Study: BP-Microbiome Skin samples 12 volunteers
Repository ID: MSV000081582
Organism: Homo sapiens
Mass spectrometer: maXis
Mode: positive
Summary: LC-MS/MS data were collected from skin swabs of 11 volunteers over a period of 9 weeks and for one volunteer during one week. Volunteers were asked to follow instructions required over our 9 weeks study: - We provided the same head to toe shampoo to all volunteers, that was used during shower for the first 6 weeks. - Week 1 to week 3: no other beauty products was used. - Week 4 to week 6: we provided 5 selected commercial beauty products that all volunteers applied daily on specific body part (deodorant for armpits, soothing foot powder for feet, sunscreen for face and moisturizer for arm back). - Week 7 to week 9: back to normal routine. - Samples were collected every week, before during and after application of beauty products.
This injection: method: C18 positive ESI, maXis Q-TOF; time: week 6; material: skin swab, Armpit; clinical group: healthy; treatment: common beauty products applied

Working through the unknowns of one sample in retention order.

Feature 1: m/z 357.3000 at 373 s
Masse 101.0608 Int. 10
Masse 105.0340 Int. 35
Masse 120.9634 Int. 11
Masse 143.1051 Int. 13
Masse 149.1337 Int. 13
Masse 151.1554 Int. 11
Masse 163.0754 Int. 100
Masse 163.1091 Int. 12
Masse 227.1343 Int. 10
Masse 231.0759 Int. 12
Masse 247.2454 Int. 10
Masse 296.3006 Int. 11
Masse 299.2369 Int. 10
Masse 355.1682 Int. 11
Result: Best ion formula, uncertain: C21H41O4+.

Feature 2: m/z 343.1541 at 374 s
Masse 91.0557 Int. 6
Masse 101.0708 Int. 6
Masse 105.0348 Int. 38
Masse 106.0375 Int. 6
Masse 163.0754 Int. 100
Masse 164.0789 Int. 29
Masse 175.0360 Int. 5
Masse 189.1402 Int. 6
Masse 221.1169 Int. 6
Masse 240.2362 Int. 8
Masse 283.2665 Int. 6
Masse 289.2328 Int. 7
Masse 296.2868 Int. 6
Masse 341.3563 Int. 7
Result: [M+H]+ of C20H22O5, probably Di(propylene glycol) dibenzoate, CC(COCC(C)OC(=O)c1ccccc1)OC(=O)c1ccccc1. This scan alone may not settle the call. Confidence 0.78.
Possible structures for C20H22O5 [M+H]+ (probability): 0.78 Di(propylene glycol) dibenzoate, CC(COCC(C)OC(=O)c1ccccc1)OC(=O)c1ccccc1; 0.04 2-(2-benzoyloxypropoxy)propyl benzoate, CC(COC(=O)c1ccccc1)OCC(C)OC(=O)c1ccccc1; 0.03 3-(3-benzoyloxypropoxy)propyl benzoate, O=C(OCCCOCCCOC(=O)c1ccccc1)c1ccccc1; 0.15 other
Peak formulas, by exact mass: 105.0348 C7H5O+ benzoyl; 163.0754 C10H11O2+; 221.1169 C13H17O3+

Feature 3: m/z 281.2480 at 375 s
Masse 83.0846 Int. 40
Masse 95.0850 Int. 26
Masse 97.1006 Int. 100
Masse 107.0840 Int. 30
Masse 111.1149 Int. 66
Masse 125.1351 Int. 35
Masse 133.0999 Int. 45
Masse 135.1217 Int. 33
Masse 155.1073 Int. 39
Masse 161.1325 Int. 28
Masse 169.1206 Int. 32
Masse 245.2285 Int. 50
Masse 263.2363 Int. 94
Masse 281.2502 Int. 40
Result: Composition C18H33O2+; not identified further.

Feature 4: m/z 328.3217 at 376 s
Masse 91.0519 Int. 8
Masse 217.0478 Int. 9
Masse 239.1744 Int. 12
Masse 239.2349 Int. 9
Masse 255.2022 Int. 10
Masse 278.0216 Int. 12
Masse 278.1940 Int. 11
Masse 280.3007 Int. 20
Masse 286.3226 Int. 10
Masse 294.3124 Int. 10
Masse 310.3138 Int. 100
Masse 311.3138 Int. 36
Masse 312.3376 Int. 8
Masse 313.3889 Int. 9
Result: Best ion formula, uncertain: C20H42NO2+.

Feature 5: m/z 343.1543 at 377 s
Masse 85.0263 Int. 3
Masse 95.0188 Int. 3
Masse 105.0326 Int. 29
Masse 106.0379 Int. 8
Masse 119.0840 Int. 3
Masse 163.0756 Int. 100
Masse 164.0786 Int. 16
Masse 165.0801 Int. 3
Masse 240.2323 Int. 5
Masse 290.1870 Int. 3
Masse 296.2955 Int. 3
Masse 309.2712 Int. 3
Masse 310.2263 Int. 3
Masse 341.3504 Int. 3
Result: Likely Di(propylene glycol) dibenzoate, CC(COCC(C)OC(=O)c1ccccc1)OC(=O)c1ccccc1 or a close isomer (C20H22O5, [M+H]+). This scan alone may not settle the call. Confidence 0.70.
Possible structures for C20H22O5 [M+H]+ (probability): 0.47 Di(propylene glycol) dibenzoate, CC(COCC(C)OC(=O)c1ccccc1)OC(=O)c1ccccc1; 0.05 2-(2-benzoyloxypropoxy)propyl benzoate, CC(COC(=O)c1ccccc1)OCC(C)OC(=O)c1ccccc1; 0.05 3-(3-benzoyloxypropoxy)propyl benzoate, O=C(OCCCOCCCOC(=O)c1ccccc1)c1ccccc1; 0.43 other
Peak formulas, by exact mass: 105.0326 C7H5O+; 163.0756 C10H11O2+

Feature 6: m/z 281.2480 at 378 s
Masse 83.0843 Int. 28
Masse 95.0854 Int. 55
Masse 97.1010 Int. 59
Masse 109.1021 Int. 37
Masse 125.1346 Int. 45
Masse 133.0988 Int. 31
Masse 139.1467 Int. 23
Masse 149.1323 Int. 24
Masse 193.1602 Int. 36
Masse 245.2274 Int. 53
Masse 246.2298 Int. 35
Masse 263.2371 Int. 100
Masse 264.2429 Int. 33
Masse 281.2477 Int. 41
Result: C18H33O2+; most likely C18H32O2 as [M+H]+. No structure assigned. Likely class: Fatty Acyls. Confidence 0.81.
Peak formulas, by exact mass: 83.0843 C6H11+; 95.0854 C7H11+; 97.1010 C7H13+; 109.1021 C8H13+; 139.1467 C10H19+; 149.1323 C11H17+; 193.1602 C13H21O+ loss of C5H12O; 245.2274 C18H29+ loss of 2 H2O; 263.2371 C18H31O+ loss of H2O; 281.2477 C18H33O2+ precursor

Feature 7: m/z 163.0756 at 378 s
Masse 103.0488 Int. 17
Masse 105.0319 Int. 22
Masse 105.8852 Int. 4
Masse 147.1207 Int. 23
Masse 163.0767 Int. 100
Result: Best ion formula, uncertain: C10H11O2+.

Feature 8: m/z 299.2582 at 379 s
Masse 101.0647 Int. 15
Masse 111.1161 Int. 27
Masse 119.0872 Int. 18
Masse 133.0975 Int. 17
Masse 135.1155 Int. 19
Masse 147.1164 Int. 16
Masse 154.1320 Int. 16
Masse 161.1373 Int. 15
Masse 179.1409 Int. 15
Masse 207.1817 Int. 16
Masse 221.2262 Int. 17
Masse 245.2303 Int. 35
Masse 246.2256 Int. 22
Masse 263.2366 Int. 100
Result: Composition C18H35O3+; not identified further. Much of the strong signal is not assigned to this ion.

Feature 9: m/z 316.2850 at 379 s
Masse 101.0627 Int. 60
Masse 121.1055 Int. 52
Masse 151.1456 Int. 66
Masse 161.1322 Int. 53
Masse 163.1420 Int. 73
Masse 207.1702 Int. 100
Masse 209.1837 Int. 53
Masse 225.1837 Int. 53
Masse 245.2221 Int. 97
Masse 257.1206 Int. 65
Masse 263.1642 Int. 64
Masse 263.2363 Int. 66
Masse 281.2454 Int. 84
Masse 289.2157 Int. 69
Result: Best ion formula, uncertain: C18H38NO3+. Much of the strong signal is not assigned to this ion.

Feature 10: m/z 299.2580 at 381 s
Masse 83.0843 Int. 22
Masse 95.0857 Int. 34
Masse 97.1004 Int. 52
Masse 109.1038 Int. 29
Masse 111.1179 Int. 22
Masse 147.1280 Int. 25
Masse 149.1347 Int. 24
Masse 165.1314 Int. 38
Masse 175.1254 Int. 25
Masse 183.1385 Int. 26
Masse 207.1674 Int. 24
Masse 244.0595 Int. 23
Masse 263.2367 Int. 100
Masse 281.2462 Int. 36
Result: Composition C18H35O3+; not identified further. Much of the strong signal is not assigned to this ion.

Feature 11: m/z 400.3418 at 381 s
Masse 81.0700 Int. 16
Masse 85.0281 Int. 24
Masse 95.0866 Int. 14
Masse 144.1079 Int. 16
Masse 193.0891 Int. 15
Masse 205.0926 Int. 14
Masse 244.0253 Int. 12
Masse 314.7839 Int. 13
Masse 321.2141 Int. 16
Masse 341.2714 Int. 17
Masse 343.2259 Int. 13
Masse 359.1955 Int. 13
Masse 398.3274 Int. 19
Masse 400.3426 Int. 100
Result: Composition C23H46NO4+; not identified further.

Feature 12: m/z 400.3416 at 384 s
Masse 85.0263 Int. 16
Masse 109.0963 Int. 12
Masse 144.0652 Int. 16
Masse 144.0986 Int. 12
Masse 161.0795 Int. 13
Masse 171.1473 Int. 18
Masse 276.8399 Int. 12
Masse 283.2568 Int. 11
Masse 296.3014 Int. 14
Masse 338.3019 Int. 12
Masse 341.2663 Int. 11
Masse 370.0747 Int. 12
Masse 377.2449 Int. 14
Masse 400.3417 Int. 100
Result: Best ion formula, uncertain: C23H46NO4+.

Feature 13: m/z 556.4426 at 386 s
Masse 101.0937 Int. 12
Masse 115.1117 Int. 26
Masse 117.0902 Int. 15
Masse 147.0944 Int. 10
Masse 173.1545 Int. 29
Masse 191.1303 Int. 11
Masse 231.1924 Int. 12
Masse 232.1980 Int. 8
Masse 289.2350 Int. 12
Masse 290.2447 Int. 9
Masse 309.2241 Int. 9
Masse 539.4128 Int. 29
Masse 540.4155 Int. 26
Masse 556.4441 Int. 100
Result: Composition C28H62NO9+; not identified further. This scan alone may not settle the call.

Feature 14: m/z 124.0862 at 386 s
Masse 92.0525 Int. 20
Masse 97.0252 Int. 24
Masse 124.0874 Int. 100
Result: Best ion formula, uncertain: C6H10N3+. This scan alone may not settle the call.

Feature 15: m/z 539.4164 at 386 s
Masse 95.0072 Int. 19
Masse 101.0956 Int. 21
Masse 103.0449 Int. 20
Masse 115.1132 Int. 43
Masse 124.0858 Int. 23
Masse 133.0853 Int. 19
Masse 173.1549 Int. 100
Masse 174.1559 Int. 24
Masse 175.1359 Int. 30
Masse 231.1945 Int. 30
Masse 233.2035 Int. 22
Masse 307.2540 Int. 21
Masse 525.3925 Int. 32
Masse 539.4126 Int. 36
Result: Best ion formula, uncertain: C28H59O9+. Much of the strong signal is not assigned to this ion.

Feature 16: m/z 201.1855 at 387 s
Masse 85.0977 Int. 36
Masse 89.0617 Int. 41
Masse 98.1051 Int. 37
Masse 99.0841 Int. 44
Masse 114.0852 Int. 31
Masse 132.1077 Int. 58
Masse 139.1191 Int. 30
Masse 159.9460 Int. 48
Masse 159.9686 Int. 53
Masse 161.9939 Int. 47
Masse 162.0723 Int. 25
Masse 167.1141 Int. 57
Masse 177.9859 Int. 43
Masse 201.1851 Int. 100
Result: Composition C12H25O2+; not identified further. This scan alone may not settle the call. Much of the strong signal is not assigned to this ion.

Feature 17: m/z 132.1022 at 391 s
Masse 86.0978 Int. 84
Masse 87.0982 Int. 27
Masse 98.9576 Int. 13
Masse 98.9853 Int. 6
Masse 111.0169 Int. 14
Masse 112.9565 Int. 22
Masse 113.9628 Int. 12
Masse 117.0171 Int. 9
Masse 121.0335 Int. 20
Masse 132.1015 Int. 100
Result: Composition C6H14NO2+; not identified further. This scan alone may not settle the call.

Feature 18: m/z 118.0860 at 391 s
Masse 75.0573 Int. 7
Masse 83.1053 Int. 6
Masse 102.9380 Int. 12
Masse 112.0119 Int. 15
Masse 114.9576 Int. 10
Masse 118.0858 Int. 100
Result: Best ion formula, uncertain: C5H12NO2+.

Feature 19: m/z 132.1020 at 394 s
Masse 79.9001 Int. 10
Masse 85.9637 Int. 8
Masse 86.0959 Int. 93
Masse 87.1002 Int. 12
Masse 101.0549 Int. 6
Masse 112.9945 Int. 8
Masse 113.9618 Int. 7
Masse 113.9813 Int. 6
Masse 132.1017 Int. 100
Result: Tentatively Leucine, CC(C)CC(N)C(=O)O or a related isomer (C6H13NO2, [M+H]+). Likely class: Carboxylic acids and derivatives. This scan alone may not settle the call. Confidence 0.59.
Possible structures for C6H13NO2 [M+H]+ (probability): 0.59 Leucine, CC(C)CC(N)C(=O)O; 0.05 Isoleucine, CCC(C)C(N)C(=O)O; 0.36 other
Peak formulas, by exact mass: 86.0959 C5H12N+ loss of CH2O2; 132.1017 C6H14NO2+ precursor

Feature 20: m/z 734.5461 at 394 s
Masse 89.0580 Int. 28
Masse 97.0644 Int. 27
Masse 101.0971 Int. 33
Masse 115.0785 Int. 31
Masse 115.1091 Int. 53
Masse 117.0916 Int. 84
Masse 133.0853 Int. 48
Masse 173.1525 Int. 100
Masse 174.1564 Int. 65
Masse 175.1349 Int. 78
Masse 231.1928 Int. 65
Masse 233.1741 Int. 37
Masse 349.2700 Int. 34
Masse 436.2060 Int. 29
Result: Low-mass fragments fit 101.0971 C6H13O+.

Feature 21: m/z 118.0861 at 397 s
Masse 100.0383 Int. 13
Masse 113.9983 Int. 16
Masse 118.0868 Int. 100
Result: Best ion formula, uncertain: C5H12NO2+. This scan alone may not settle the call.

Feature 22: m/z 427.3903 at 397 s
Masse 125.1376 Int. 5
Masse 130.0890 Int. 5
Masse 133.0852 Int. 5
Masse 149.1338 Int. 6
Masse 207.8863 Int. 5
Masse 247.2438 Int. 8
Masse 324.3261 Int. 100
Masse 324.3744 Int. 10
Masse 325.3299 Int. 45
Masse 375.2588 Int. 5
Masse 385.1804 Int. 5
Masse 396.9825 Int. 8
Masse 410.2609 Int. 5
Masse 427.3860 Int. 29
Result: Best ion formula, uncertain: C25H51N2O3+. Confidence 0.58.
Possible structures for C25H50N2O3 [M+H]+ (probability): 0.38 carboxymethyl-dimethyl-[3-(octadecanoylamino)propyl]azanium, CCCCCCCCCCCCCCCCCC(=O)NCCC[N+](C)(C)CC(=O)[O-]; 0.04 CC(C)CCCCCCCCCCCCCCC(=O)NCCC[N+](C)(C)CC(=O)[O-]; 0.58 other
Peak formulas, by exact mass: 149.1338 C11H17+; 324.3261 C21H42NO+; 427.3860 C25H51N2O3+ precursor

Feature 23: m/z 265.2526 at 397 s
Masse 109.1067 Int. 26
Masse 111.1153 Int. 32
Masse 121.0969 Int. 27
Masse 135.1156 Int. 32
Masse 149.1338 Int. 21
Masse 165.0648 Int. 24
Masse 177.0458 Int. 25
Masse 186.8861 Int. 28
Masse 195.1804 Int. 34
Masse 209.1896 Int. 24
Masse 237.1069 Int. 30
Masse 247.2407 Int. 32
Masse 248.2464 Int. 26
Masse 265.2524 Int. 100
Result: Best ion formula, uncertain: C18H33O+. Much of the strong signal is not assigned to this ion.

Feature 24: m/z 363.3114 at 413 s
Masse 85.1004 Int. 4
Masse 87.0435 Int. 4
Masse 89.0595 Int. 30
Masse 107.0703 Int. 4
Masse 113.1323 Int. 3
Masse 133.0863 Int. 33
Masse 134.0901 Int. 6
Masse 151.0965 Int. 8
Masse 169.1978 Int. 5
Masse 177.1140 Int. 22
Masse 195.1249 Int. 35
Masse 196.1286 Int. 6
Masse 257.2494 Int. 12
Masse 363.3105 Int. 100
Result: Composition C20H43O5+; not identified further. Likely class: Organooxygen compounds. Confidence 1.00.
Peak formulas, by exact mass: 85.1004 C6H13+; 87.0435 C4H7O2+; 107.0703 C4H11O3+; 113.1323 C8H17+; 151.0965 C6H15O4+; 257.2494 C16H33O2+; 363.3105 C20H43O5+ precursor

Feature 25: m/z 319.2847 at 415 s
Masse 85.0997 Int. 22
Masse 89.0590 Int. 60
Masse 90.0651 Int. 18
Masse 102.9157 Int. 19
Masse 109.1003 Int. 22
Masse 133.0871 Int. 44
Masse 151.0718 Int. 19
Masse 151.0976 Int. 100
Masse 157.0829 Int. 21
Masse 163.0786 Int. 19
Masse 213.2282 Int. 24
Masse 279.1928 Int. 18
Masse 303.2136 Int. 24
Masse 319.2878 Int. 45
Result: C18H39O4+; most likely C18H38O4 as [M+H]+. No structure assigned.

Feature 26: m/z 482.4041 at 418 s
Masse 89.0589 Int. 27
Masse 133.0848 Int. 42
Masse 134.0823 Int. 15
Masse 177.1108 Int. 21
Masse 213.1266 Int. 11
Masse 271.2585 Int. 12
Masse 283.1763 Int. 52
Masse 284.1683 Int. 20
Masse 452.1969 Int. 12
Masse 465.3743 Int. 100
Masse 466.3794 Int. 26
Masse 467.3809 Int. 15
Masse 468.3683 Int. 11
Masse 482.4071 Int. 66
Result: C25H56NO7+; most likely C25H52O7 as [M+NH4]+. No structure assigned. Likely class: Organooxygen compounds. This scan alone may not settle the call. Confidence 0.84.
Possible structures for C25H52O7 [M+NH4]+ (probability): 0.27 CCCCCCCCCCCCCOCCOCCOCCOCCOCCOCCO; 0.12 CC(C)CCCCCCCCCCOCCOCCOCCOCCOCCOCCO; 0.61 other
Peak formulas, by exact mass: 283.1763 C12H27O7+; 284.1683 C11H26NO7+; 465.3743 C25H53O7+ loss of NH3; 482.4071 C25H56NO7+ precursor

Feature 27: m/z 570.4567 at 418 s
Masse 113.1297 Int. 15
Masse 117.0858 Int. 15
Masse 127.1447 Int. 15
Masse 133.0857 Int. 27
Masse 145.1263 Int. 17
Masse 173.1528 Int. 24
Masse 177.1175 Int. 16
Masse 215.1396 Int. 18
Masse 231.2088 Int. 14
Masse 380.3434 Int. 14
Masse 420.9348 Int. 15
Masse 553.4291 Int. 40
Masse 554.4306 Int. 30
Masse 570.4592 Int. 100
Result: Best ion formula, uncertain: C29H64NO9+. The call may need more than this one scan.

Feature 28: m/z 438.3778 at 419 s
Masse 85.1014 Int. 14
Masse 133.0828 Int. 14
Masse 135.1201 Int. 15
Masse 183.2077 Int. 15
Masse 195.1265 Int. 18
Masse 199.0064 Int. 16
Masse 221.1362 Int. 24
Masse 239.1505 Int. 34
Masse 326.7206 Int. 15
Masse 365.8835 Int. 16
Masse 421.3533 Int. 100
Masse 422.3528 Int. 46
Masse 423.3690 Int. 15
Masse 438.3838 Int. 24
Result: Composition C23H52NO6+; not identified further. This scan alone may not settle the call.

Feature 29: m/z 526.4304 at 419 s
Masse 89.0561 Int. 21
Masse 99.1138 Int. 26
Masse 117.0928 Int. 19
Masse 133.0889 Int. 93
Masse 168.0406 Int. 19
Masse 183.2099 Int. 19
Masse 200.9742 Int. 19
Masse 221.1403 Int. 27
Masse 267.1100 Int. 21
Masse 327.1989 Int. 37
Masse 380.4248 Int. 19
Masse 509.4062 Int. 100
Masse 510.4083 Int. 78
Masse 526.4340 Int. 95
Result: Best ion formula, uncertain: C27H60NO8+. This scan alone may not settle the call.
